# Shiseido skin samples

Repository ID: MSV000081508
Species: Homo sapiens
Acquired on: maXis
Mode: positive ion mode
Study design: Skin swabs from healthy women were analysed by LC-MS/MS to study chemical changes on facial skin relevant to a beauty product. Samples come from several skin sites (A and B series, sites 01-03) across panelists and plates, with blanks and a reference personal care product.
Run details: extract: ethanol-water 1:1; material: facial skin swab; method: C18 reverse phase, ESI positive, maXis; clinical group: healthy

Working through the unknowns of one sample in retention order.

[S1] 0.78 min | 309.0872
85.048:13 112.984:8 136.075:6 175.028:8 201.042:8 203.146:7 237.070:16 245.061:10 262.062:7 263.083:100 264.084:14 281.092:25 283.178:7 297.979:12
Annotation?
Fragments: 281.092 C16H13N2O3+, 263.083 C16H11N2O2+. Ion formula probably C17H13N2O4+. (p = 0.72).
Ranked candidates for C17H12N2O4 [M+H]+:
- Flazin, O=C(O)c1cc2c([nH]c3ccccc32)c(-c2ccc(CO)o2)n1 0.33
- something else 0.67

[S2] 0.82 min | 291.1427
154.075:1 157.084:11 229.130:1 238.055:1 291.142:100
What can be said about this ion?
C11H24NaO7+; most likely C11H24O7 as [M+Na]+. No structure assigned. This ion alone may not settle the call. (p = 0.80)

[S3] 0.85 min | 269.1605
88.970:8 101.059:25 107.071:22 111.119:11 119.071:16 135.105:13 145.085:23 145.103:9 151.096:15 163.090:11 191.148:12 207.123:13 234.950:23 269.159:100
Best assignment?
Ion formula probably C11H25O7+. This ion alone may not settle the call.

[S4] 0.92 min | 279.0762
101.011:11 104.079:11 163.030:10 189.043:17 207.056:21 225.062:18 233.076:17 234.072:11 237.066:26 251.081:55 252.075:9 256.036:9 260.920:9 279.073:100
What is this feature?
Fragment formulas: 251.081 C15H11N2O2+, 237.066 C14H9N2O2+, 207.056 C13H7N2O+. Ion formula probably C16H11N2O3+. (p = 0.66)

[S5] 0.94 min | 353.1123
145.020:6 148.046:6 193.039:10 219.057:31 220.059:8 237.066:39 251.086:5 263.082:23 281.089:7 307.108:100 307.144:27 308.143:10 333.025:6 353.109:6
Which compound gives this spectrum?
Peaks explained: 307.108 C18H15N2O3+, 281.089 C16H13N2O3+, 263.082 C16H11N2O2+, 237.066 C14H9N2O2+. Ion formula probably C19H17N2O5+. (p = 0.56)

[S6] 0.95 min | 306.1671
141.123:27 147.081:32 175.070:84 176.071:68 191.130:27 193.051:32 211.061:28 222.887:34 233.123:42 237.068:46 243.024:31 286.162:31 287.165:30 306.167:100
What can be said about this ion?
Composition C12H24N3O6+; not identified further. This scan alone may not settle the call.

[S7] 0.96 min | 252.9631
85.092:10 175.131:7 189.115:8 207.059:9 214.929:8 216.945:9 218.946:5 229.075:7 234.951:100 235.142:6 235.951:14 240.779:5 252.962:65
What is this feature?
Likely inorganic or metal-containing ion. (p = 0.80)

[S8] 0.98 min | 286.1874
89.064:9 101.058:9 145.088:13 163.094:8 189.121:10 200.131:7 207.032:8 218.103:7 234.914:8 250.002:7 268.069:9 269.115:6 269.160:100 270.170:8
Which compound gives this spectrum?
C11H28NO7+; most likely C11H24O7 as [M+NH4]+. No structure assigned. This scan alone may not settle the call. (p = 0.90).
Ranked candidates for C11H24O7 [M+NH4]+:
- 2-[2-[2,3-bis(2-hydroxyethoxy)propoxy]ethoxy]ethanol, OCCOCCOCC(COCCO)OCCO 0.12
- 1,3-bis[2-(2-hydroxyethoxy)ethoxy]propan-2-ol, OCCOCCOCC(O)COCCOCCO 0.12
- OCCOCC(CO)(COCCO)COCCO 0.06
- COCC(CO)(CO)COCC(CO)(CO)CO 0.06
- something else 0.64

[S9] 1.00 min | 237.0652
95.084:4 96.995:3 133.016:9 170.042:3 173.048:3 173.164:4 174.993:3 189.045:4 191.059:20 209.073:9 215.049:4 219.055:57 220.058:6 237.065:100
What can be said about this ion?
Likely metal adduct ion. (p = 0.87)

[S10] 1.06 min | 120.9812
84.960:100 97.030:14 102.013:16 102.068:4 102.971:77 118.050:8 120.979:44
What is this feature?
Neutral losses: H2O to 102.971, 2 H2O to 84.960.

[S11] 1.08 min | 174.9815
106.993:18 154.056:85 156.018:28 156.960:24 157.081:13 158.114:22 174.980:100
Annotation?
Likely inorganic or metal-containing ion. This scan alone may not settle the call. (p = 0.68)

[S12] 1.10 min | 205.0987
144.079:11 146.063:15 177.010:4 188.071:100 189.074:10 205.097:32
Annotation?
Likely Tryptophan, NC(Cc1c[nH]c2ccccc12)C(=O)O (C11H12N2O2, [M+H]+). This scan alone may not settle the call. (p = 0.71).
Ranked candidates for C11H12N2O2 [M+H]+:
- Tryptophan, NC(Cc1c[nH]c2ccccc12)C(=O)O 0.71
- something else 0.29

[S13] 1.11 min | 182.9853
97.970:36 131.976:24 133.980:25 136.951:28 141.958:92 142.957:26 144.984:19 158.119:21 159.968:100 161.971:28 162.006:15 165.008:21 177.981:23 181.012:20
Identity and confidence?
Likely inorganic or metal-containing ion. This scan alone may not settle the call. (p = 0.78)

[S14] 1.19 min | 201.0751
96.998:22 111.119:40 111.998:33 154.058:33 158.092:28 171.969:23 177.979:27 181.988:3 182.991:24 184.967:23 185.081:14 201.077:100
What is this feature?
Likely inorganic or metal-containing ion. This scan alone may not settle the call. (p = 0.76)

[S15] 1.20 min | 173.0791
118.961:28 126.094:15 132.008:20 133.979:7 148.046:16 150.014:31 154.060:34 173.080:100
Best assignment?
Ion formula probably C6H14NaO4+. This ion alone may not settle the call.

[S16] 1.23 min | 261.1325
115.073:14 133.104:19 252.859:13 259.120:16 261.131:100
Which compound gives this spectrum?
Ion formula probably C10H22NaO6+. This ion alone may not settle the call.

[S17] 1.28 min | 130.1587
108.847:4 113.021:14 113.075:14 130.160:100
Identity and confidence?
Ion formula probably C8H20N+.

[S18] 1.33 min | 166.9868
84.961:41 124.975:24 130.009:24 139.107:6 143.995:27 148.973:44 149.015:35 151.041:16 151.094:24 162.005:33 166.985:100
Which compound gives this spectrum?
Likely inorganic or metal-containing ion. This scan alone may not settle the call. (p = 0.77)

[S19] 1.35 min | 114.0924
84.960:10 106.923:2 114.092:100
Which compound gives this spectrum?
Ion formula probably C6H12NO+. This scan alone may not settle the call.

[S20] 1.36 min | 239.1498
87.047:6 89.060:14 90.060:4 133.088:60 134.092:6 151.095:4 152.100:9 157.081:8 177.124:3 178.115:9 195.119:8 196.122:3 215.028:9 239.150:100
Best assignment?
Likely pentaethylene glycol, OCCOCCOCCOCCOCCO (C10H22O6, [M+H]+). Likely class: Organooxygen compounds. This scan alone may not settle the call. (p = 0.86).
Ranked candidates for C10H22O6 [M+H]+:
- pentaethylene glycol, OCCOCCOCCOCCOCCO 0.86
- something else 0.14

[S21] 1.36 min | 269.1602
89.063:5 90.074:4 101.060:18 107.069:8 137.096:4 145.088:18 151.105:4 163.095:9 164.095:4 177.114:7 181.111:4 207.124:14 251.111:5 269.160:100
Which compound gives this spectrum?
Ion formula probably C11H25O7+. This scan alone may not settle the call.

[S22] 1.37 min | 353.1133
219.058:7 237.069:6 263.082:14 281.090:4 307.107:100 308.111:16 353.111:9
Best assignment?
Ion formula probably C19H17N2O5+. This scan alone may not settle the call. (p = 0.74)

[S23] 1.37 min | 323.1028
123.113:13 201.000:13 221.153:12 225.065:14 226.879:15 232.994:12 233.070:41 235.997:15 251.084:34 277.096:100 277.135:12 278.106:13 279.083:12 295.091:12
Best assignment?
Fragment formulas: 277.096 C17H13N2O2+, 251.084 C15H11N2O2+, 233.070 C15H9N2O+. Ion formula probably C18H15N2O4+. (p = 0.57)

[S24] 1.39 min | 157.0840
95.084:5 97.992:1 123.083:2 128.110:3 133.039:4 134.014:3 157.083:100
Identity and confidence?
Ion formula probably C6H14NaO3+. This scan alone may not settle the call.

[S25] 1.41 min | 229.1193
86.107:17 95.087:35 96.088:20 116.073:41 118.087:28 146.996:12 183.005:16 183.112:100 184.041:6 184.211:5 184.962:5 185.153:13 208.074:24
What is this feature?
Neutral losses: CH2O2 to 183.112. By mass alone: 118.087 C5H12NO2+, 95.087 C7H11+.

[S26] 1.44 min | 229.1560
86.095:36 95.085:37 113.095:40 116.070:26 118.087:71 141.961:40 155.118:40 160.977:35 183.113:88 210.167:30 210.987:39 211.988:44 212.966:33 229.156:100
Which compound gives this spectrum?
C11H21N2O3+; most likely C11H20N2O3 as [M+H]+. No structure assigned. Likely class: Carboxylic acids and derivatives. This scan alone may not settle the call. (p = 0.91)

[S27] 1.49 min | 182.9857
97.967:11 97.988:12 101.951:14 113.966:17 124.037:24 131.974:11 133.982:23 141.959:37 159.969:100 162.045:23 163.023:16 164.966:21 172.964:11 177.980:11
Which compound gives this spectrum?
Ion formula probably C9H4NaOS+. This scan alone may not settle the call. Some main peaks are unassigned, so the spectrum may be mixed.

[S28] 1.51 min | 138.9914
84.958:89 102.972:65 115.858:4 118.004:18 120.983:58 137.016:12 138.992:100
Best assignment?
Reads as calcium adduct ion (CaCH7O5+). (p = 0.79)

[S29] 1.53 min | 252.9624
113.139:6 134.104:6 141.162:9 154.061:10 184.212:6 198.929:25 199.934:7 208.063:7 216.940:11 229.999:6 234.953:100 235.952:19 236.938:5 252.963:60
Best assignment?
Likely inorganic or metal-containing ion. (p = 0.80)
